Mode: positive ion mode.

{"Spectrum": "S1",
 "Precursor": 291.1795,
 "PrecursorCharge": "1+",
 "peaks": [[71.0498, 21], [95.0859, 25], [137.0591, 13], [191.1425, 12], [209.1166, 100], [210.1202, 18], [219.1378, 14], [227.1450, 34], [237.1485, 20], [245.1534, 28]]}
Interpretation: Tentative composition C14H27O6+. Estimated probability 0.59. It comes off at 8.0 min.
Peaks:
71.0498 C4H7O+
95.0859 C7H11+ (loss of C7H16O6)
137.0591 C8H9O2+ (loss of C6H18O4)
191.1425 C13H19O+ (loss of CH8O5)
209.1166 C12H17O3+ (loss of C2H10O3)
219.1378 C14H19O2+ (loss of H8O4)
237.1485 C14H21O3+ (loss of 3 H2O)

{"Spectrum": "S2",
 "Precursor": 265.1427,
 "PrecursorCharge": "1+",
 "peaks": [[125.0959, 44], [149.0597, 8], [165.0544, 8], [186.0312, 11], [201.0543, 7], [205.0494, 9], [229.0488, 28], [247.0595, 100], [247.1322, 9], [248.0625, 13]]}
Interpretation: Ion formula C15H21O4+; adduct and structure open. Some main peaks are unassigned, so the spectrum may be mixed. It comes off at 8.3 min.

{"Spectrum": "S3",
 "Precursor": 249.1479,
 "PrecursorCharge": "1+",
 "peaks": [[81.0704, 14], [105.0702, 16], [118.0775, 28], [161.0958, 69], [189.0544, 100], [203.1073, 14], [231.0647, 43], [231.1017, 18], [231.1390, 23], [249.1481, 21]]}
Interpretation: Ion formula C15H21O3+; adduct and structure open. Estimated probability 1.00. It comes off at 8.2 min.
Peaks:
81.0704 C6H9+ (loss of C9H12O3)
105.0702 C8H9+ (loss of C7H12O3)
118.0775 C9H10+•
161.0958 C11H13O+ (loss of C4H8O2)
203.1073 C13H15O2+ (loss of C2H6O)
231.1390 C15H19O2+ (loss of H2O)
249.1481 precursor

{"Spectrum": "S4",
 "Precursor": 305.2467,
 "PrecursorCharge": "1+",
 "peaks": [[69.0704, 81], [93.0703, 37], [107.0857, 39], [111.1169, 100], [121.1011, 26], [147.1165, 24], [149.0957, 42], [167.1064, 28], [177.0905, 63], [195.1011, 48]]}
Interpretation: Likely formula C20H32O2 ([M+H]+, ion C20H33O2+). Estimated probability 0.84. It comes off at 8.0 min.
Peaks:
69.0704 C5H9+
93.0703 C7H9+
107.0857 C8H11+ (loss of C12H22O2)
111.1169 C8H15+ (loss of C12H18O2)
121.1011 C9H13+ (loss of C11H20O2)
147.1165 C11H15+ (loss of C9H18O2)
149.0957 C10H13O+ (loss of C10H20O)
167.1064 C10H15O2+ (loss of C10H18)
177.0905 C11H13O2+ (loss of C9H20)
Ranked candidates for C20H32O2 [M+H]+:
8(14)-Abietenic acid, CC(C)C1C=C2CCC3C(C)(C(=O)O)CCCC3(C)C2CC1 (8%)
not listed (92%)

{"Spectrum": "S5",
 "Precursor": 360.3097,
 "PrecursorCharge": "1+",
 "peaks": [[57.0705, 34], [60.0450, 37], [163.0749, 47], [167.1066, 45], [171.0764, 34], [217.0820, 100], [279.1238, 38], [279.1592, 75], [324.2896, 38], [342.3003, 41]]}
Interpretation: Tentative composition C20H42NO4+. Estimated probability 0.57. It comes off at 8.0 min.
Peaks:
57.0705 C4H9+
60.0450 C2H6NO+
167.1066 C10H15O2+ (loss of C10H27NO2)
324.2896 C20H38NO2+ (loss of 2 H2O)
342.3003 C20H40NO3+ (loss of H2O)

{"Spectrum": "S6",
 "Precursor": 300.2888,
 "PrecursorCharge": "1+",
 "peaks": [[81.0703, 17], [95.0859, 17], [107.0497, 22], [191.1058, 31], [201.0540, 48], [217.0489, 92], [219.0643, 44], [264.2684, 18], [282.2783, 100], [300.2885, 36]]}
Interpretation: Ion formula C18H38NO2+; adduct and structure open. It comes off at 7.9 min.

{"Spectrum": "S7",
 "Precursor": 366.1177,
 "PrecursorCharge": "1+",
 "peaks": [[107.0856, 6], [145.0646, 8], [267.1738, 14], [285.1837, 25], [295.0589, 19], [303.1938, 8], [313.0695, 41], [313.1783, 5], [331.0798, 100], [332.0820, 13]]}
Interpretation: Tentative composition C17H20NO8+. It comes off at 8.4 min.

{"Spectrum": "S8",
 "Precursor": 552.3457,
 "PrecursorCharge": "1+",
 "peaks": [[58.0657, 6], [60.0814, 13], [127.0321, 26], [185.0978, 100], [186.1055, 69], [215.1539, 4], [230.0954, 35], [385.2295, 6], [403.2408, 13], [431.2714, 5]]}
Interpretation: Small ions: 60.0814 C3H10N+, 58.0657 C3H8N+. It comes off at 7.9 min.

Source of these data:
Organisms in the study include: Bacteria, Fungi
MS platform: Q Exactive Plus
Study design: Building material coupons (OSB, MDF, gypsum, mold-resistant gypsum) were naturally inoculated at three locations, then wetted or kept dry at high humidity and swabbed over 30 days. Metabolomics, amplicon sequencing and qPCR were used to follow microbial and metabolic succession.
Material: building material coupon swab
Setting: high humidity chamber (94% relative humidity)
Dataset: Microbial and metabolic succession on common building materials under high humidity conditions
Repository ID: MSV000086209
